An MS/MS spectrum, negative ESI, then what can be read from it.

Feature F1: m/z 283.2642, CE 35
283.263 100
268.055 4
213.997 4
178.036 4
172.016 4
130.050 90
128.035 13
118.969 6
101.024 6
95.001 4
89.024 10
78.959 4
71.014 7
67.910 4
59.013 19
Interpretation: Best ion formula, uncertain: C18H35O2-. Retention 8.0 min.

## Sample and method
Sample origin: Homo sapiens
MS platform: Thermo Orbitrap Fusion Lumos Tribrid
Time: day 28 after CAR T infusion
Clinical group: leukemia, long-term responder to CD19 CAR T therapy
Treatment: CD19 CAR T cell therapy
Material: bone marrow serum
Method: HILIC negative
Sample: sample source: Bone marrow serum
Dataset: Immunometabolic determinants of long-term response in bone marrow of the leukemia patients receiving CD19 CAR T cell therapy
